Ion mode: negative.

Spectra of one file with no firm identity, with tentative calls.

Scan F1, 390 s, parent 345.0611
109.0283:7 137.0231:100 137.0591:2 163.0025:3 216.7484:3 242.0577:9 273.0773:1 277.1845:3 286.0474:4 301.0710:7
Ion C17H13O8-, likely [M-H]- of C17H14O8; structure open.

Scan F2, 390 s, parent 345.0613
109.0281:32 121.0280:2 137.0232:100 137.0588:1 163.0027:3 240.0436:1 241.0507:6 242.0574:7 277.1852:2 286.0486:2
Ion C17H13O8-, likely [M-H]- of C17H14O8; structure open.

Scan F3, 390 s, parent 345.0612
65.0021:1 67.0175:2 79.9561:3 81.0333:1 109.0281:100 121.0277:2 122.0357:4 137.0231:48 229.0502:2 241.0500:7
Ion C17H13O8-, likely [M-H]- of C17H14O8; structure open.

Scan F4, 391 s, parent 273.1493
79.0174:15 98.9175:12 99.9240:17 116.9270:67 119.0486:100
Composition C17H21O3-; not identified further. A better scan would help confirm this. Much of the strong signal is not assigned to this ion.

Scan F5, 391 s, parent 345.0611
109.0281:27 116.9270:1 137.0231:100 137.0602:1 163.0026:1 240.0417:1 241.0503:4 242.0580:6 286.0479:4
Ion C17H13O8-, likely [M-H]- of C17H14O8; structure open.

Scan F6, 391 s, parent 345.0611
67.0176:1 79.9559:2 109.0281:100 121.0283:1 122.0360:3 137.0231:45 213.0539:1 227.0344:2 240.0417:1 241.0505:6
Ion C17H13O8-, likely [M-H]- of C17H14O8; structure open.

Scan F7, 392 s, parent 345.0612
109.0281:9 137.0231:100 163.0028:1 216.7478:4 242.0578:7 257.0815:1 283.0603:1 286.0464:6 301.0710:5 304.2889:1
Ion C17H13O8-, likely [M-H]- of C17H14O8; structure open.

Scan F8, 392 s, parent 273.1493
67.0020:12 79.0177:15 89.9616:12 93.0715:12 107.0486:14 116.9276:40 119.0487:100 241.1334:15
Tentative composition C17H21O3-. Much of the strong signal is not assigned to this ion.

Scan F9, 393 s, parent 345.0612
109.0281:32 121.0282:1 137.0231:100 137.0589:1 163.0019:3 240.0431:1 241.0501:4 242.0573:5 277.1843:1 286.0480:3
Ion C17H13O8-, likely [M-H]- of C17H14O8; structure open.

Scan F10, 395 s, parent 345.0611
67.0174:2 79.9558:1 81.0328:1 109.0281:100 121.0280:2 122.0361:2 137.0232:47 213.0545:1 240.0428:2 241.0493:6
Ion C17H13O8-, likely [M-H]- of C17H14O8; structure open.

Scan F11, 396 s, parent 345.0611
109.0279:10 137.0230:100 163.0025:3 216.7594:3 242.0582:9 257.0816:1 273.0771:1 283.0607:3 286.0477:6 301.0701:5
Ion C17H13O8-, likely [M-H]- of C17H14O8; structure open.

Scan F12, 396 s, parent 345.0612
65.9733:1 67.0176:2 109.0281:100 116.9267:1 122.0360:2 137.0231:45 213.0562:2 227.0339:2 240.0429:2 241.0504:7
Ion C17H13O8-, likely [M-H]- of C17H14O8; structure open.

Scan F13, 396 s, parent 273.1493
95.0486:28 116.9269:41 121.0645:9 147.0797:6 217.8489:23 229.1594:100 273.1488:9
Ion C17H21O3-, likely [M-H]- of C17H22O3; structure open.
Ranked candidates for C17H22O3 [M-H]-: 0.13 CC1(C(=O)O)CCCC2(C)C3=CC(=O)CCC3=CCC12 | 0.07 CC12CCC(=O)C=C1CCC1C2=CCCC1(C)C(=O)O | 0.80 other

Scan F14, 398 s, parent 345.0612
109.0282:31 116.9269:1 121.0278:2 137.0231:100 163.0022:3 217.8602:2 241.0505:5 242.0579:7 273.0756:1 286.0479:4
Ion C17H13O8-, likely [M-H]- of C17H14O8; structure open.

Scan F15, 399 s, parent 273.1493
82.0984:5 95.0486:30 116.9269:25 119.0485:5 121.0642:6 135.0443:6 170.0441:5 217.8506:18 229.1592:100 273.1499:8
Ion C17H21O3-, likely [M-H]- of C17H22O3; structure open.
Ranked candidates for C17H22O3 [M-H]-: 0.12 CC1(C(=O)O)CCCC2(C)C3=CC(=O)CCC3=CCC12 | 0.07 CC12CCC(=O)C=C1CCC1C2=CCCC1(C)C(=O)O | 0.81 other
